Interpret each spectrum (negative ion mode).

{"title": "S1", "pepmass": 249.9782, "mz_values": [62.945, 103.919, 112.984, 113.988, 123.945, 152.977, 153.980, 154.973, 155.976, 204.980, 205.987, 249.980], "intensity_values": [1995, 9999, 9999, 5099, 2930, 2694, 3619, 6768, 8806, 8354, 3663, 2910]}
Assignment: Likely inorganic or metal-containing ion. Confidence 0.80. The spectrum may be mixed. tR 27.1 min. Energy setting: 21.5.

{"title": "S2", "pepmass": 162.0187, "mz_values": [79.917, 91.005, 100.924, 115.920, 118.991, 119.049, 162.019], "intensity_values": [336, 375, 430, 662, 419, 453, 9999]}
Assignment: Likely inorganic or metal-containing ion. This scan alone may not settle the call. Confidence 0.78. The spectrum may be mixed. tR 27.1 min. Energy setting: 21.5.

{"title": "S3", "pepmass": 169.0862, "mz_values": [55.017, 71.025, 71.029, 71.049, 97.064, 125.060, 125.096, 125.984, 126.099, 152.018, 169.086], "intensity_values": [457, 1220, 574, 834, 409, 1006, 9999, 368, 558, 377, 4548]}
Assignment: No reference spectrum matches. Formula: undetermined. Neutral losses: CO2 to 125.096. tR 27.1 min. Energy setting: 21.5.

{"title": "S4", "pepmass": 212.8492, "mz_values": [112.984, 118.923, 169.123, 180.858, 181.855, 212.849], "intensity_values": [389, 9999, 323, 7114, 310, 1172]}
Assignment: Likely inorganic or metal-containing ion. Confidence 0.80. The spectrum may be mixed. tR 27.1 min. Energy setting: 21.5.

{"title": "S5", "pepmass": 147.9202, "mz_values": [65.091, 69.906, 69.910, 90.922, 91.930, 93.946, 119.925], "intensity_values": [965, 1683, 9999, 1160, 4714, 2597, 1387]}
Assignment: Likely inorganic or metal-containing ion. This scan alone may not settle the call. Confidence 0.78. tR 27.1 min. Energy setting: 21.5.

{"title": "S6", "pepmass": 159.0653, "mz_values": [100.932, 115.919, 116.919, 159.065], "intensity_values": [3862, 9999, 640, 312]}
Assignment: Likely inorganic or metal-containing ion. Confidence 0.80. The spectrum may be mixed. tR 27.1 min. Energy setting: 21.5.

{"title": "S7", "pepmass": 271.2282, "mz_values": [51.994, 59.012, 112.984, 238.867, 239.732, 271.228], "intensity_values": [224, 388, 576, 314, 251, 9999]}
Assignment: Tentative composition C16H31O3-. This scan alone may not settle the call. tR 27.1 min. Energy setting: 21.5.

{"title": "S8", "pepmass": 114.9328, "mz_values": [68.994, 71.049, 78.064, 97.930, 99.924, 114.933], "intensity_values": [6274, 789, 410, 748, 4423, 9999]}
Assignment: Likely inorganic or metal-containing ion. This scan alone may not settle the call. Confidence 0.78. The spectrum may be mixed. tR 27.1 min. Energy setting: 21.5.

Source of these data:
Organism or sample type: Solanum lycopersicum
Instrument: Thermo Q Exactive Plus Orbitrap
Study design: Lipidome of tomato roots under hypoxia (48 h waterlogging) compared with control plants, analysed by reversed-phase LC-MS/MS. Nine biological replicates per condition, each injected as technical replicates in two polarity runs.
Method: C30 reversed phase, negative mode
Material: roots
Strain: Moneymaker
Treatment: hypoxia (48 h waterlogging)
Extract: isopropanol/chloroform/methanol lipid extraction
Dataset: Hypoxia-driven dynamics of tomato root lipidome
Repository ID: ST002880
